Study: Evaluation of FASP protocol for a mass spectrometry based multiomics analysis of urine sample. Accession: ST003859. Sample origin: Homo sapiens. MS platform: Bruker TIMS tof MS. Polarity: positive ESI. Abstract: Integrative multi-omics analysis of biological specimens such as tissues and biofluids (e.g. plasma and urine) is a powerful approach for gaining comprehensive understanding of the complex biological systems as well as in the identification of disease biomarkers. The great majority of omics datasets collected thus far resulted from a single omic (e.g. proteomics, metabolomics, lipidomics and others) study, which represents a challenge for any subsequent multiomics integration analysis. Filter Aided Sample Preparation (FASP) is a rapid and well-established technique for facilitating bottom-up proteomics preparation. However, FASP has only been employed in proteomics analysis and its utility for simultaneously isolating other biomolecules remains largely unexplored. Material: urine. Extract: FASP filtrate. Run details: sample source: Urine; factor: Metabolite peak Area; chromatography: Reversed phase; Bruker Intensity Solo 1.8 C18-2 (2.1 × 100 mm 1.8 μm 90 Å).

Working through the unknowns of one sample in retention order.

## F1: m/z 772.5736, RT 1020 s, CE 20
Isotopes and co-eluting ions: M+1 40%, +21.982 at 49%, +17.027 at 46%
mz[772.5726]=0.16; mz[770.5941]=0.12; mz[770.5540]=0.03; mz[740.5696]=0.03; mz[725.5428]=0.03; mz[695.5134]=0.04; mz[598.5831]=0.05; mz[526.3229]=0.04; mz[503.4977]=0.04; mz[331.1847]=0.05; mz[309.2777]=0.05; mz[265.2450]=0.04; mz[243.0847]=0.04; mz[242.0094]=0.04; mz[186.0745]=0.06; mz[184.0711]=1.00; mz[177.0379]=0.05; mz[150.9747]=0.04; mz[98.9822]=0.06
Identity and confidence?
Best ion formula, uncertain: C43H83NO8P+.
Assigned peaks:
  772.5726 C43H83NO8P+ (precursor)
  598.5831 C41H76NO+
  331.1847 C13H32O7P+
  309.2777 C20H37O2+
  184.0711 C5H15NO4P+
  98.9822 H4O4P+

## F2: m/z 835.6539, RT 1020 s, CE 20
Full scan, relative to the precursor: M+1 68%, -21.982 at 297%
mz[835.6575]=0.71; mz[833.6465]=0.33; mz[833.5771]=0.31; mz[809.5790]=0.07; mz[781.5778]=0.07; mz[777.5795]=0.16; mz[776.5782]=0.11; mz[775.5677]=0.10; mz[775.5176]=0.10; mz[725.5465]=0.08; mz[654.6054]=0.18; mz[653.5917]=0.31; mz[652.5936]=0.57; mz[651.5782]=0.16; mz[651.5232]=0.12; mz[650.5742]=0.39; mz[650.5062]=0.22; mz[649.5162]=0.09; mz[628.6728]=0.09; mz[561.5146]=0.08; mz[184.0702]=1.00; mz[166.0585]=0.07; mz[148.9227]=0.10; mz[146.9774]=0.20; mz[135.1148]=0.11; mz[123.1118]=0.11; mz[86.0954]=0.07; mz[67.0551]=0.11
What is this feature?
Best ion formula, uncertain: C47H93N2NaO6P+. This scan alone may not settle the call.

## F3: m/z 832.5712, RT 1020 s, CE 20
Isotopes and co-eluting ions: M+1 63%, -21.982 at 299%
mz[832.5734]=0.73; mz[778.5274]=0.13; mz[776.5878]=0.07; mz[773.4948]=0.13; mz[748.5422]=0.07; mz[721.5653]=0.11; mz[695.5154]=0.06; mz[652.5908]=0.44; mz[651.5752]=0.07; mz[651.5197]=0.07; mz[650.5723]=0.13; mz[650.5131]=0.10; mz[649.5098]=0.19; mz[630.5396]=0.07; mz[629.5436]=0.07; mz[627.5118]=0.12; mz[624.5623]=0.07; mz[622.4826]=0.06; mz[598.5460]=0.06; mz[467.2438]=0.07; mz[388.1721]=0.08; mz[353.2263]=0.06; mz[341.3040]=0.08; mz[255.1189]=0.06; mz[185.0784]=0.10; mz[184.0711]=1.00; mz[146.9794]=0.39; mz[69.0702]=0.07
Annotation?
A weak lead: PC 40:7, C48H82NO8P, [M+H]+. This scan alone may not settle the call. Estimated probability 0.68.
Assigned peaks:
  832.5734 C48H83NO8P+ (precursor)
  776.5878 C46H83NO6P+ (C2O2 lost)
  341.3040 C21H41O3+
  255.1189 C13H19O5+
  185.0784 C9H13O4+
  184.0711 C5H15NO4P+
  69.0702 C5H9+

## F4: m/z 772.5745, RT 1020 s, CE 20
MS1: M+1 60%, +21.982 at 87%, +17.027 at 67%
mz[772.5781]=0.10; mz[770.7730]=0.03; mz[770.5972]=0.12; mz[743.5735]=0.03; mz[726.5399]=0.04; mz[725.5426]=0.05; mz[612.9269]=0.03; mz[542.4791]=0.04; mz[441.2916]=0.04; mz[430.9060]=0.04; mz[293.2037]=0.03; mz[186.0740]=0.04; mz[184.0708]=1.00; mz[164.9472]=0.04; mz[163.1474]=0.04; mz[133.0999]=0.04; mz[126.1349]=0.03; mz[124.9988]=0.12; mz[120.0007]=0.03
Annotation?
Ion C43H83NO8P+, likely [M+H]+ of C43H82NO8P; structure open. Likely class: Glycerophospholipids. Estimated probability 0.84.
Assigned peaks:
  772.5781 C43H83NO8P+ (precursor)
  726.5399 C41H77NO7P+ (C2H6O lost)
  725.5426 C42H78O7P+ (CH5NO lost)
  184.0708 C5H15NO4P+
  163.1474 C12H19+
  133.0999 C10H13+
  124.9988 C2H6O4P+

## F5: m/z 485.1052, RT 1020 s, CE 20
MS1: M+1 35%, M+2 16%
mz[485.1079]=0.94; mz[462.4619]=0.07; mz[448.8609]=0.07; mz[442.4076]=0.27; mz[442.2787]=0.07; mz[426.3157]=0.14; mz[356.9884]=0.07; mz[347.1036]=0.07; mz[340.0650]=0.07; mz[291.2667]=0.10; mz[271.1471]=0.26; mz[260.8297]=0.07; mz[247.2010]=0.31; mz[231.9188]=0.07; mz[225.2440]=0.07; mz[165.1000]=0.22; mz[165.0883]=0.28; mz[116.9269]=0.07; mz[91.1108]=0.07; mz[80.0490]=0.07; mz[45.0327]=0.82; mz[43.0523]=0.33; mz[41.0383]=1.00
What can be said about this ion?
Fragments with one fitting formula: 45.0327 C2H5O+, 43.0523 C3H7+, 41.0383 C3H5+.

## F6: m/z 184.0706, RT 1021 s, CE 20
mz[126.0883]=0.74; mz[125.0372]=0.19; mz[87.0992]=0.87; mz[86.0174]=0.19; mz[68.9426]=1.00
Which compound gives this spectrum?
Best ion formula, uncertain: C5H15NO4P+. May be an in-source fragment. Some main peaks are unassigned, so the spectrum may be mixed.

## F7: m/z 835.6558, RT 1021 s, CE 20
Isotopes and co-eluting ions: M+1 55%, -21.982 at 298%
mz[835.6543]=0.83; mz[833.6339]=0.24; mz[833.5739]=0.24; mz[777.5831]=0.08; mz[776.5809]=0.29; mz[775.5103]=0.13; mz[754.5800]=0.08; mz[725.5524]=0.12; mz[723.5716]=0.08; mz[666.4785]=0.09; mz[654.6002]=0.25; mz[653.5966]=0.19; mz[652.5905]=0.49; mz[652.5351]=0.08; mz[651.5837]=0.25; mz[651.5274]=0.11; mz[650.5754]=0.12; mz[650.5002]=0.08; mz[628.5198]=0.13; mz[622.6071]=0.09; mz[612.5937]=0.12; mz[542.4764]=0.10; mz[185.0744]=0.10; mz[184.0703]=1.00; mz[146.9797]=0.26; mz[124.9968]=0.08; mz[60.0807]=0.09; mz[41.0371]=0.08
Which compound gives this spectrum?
Best ion formula, uncertain: C47H93N2NaO6P+. This scan alone may not settle the call.

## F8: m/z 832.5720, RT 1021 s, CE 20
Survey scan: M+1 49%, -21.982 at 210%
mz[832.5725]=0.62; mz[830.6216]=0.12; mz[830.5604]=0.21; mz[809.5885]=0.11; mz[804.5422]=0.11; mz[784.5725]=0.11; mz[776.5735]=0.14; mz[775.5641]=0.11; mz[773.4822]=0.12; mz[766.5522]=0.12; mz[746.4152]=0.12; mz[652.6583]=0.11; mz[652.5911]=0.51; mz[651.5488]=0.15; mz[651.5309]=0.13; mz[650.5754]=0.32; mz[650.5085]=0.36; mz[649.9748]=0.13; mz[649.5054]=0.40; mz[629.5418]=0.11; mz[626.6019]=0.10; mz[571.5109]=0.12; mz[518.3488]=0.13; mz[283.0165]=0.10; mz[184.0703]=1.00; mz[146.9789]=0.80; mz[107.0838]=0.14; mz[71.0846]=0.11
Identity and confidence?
A weak lead: PC 40:7, C48H82NO8P, [M+H]+. This scan alone may not settle the call. Estimated probability 0.68.
Assigned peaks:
  832.5725 C48H83NO8P+ (precursor)
  804.5422 C46H79NO8P+ (C2H4 lost)
  775.5641 C46H80O7P+ (C2H3NO lost)
  571.5109 C38H67O3+
  184.0703 C5H15NO4P+
  107.0838 C8H11+
  71.0846 C5H11+

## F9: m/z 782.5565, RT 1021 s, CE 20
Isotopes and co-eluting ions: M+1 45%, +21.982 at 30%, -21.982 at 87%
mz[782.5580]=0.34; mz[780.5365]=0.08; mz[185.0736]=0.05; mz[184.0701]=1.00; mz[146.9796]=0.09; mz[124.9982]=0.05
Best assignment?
Best ion formula, uncertain: C42H82NNaO8P+. Another ion of the same compound would help confirm this. Estimated probability 0.86.
Assigned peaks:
  782.5580 C42H82NNaO8P+ (precursor)
  146.9796 C2H5NaO4P+

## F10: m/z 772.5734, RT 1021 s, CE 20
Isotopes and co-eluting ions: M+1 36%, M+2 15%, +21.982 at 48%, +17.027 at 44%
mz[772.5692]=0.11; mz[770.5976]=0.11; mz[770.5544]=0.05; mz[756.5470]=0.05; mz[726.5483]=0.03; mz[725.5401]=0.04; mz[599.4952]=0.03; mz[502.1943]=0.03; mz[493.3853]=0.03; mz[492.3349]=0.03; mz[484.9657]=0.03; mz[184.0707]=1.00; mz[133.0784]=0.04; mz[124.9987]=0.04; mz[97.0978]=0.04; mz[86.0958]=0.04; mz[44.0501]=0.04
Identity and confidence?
Best ion formula, uncertain: C43H83NO8P+.
Assigned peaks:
  756.5470 C42H79NO8P+ (CH4 lost)
  725.5401 C42H78O7P+ (CH5NO lost)
  184.0707 C5H15NO4P+
  86.0958 C5H12N+

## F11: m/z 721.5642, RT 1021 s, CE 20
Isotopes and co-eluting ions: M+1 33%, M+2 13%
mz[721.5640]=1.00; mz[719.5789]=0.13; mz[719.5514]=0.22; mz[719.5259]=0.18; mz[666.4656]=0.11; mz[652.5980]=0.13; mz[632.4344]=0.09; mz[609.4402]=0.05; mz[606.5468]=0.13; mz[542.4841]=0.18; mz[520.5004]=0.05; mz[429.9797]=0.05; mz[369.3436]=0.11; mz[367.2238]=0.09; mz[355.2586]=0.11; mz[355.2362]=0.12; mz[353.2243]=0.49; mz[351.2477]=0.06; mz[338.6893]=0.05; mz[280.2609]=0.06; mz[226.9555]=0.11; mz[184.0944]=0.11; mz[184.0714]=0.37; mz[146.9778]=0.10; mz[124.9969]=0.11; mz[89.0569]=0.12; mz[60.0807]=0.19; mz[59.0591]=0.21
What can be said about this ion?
Fragments with one fitting formula: 60.0807 C3H10N+, 59.0591 C2H7N2+.

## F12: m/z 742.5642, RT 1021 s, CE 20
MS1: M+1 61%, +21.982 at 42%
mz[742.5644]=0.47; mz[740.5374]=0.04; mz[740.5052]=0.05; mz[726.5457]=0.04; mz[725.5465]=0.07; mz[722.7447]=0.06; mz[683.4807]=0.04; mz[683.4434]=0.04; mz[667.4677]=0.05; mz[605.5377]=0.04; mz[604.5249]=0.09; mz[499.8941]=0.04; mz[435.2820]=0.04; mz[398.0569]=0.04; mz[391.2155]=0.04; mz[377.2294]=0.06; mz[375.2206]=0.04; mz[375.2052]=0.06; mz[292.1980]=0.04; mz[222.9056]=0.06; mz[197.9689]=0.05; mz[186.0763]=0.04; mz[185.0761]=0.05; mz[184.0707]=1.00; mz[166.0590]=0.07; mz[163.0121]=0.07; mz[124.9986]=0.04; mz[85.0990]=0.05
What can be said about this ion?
Ion C42H81NO7P+, likely [M+H]+ of C42H80NO7P; structure open. Estimated probability 0.80.
Assigned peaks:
  742.5644 C42H81NO7P+ (precursor)
  726.5457 C41H77NO7P+ (CH4 lost)
  725.5465 C42H78O7P+ (NH3 lost)
  435.2820 C22H44O6P+
  184.0707 C5H15NO4P+
  85.0990 C6H13+

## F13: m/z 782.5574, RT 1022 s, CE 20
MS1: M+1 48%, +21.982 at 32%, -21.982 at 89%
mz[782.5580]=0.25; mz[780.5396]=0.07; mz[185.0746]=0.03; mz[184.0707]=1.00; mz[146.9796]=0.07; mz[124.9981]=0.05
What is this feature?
Best ion formula, uncertain: C42H82NNaO8P+. Likely class: Glycerophospholipids. Another ion of the same compound would help confirm this. Estimated probability 0.88.

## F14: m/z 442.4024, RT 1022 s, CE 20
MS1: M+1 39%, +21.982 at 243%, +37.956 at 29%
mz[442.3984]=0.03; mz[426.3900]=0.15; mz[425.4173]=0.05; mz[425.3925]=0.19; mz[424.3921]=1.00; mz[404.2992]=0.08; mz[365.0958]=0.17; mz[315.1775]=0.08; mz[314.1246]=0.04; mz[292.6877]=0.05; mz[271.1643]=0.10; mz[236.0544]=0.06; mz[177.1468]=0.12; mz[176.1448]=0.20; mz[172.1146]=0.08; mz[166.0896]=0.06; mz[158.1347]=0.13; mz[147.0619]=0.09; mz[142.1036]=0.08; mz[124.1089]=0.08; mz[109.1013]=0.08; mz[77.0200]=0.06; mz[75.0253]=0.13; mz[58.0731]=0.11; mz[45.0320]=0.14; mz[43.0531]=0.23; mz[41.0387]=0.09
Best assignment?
Mass differences fit H2O to 424.3921. Candidate ion formulas, none certain: C30H52NO+, score 0.89. Top candidate: [M+H]+ of C30H51NO. Under C30H52NO+: fragments: 424.3921 C30H50N+, 109.1013 C8H13+, 45.0320 C2H5O+, 43.0531 C3H7+, 41.0387 C3H5+.

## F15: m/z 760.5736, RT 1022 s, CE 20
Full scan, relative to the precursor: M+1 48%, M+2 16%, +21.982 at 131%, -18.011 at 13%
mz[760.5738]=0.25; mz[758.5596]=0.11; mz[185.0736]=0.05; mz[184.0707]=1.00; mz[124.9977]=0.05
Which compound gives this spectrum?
Ion C42H83NO8P+, likely [M+H]+ of C42H82NO8P; structure open. Likely class: Glycerophospholipids. This scan alone may not settle the call. Estimated probability 0.88.
Assigned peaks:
  760.5738 C42H83NO8P+ (precursor)
  184.0707 C5H15NO4P+
  124.9977 C2H6O4P+

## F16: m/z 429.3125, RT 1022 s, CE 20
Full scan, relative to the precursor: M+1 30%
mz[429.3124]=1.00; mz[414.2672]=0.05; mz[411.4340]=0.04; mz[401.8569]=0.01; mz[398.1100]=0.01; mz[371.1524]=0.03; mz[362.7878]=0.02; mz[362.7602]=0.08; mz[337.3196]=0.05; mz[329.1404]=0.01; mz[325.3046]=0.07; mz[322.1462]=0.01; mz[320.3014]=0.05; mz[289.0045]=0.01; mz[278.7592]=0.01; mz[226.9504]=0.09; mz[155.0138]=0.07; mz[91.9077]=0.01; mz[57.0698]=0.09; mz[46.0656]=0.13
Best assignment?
Fragments with one fitting formula: 57.0698 C4H9+, 46.0656 C2H8N+.

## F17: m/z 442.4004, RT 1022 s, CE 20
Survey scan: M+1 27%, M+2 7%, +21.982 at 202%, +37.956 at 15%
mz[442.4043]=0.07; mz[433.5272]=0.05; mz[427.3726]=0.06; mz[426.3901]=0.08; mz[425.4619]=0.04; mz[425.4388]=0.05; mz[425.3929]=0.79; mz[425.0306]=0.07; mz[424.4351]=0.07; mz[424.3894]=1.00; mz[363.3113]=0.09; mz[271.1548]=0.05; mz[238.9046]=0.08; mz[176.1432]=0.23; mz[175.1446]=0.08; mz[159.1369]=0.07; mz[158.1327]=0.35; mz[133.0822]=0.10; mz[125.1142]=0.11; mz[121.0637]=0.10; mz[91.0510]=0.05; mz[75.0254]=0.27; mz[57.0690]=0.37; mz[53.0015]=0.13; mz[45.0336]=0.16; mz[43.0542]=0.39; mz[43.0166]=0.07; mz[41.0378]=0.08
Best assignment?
Mass differences fit H2O to 424.3894. Fragments with one fitting formula: 57.0690 C4H9+, 45.0336 C2H5O+, 43.0542 C3H7+, 43.0166 C2H3O+, 41.0378 C3H5+.

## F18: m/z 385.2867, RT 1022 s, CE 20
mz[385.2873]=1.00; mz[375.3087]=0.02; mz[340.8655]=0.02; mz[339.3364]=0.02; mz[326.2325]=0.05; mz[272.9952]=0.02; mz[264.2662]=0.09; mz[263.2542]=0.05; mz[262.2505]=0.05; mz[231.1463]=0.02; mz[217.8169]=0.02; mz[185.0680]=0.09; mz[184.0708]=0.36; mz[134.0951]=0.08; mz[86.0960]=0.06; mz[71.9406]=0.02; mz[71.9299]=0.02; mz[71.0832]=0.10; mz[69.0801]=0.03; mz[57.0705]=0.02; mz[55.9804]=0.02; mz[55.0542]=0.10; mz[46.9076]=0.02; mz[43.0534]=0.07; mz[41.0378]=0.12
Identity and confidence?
Fragments with one fitting formula: 86.0960 C5H12N+, 57.0705 C4H9+, 55.0542 C4H7+, 43.0534 C3H7+, 41.0378 C3H5+. The spectrum may be mixed.

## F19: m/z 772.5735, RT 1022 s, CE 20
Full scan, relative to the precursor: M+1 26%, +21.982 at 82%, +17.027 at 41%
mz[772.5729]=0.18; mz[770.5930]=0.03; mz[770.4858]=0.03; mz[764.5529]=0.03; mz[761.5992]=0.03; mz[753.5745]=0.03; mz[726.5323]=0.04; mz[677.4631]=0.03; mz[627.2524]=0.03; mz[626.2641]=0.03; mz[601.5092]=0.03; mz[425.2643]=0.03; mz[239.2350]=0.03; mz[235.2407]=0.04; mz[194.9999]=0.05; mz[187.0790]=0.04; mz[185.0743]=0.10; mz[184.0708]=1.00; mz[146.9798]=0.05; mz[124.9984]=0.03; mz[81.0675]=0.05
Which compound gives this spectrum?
Best ion formula, uncertain: C43H83NO8P+. Likely class: Glycerophospholipids. Estimated probability 0.75.
Assigned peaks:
  772.5729 C43H83NO8P+ (precursor)
  235.2407 C17H31+
  184.0708 C5H15NO4P+
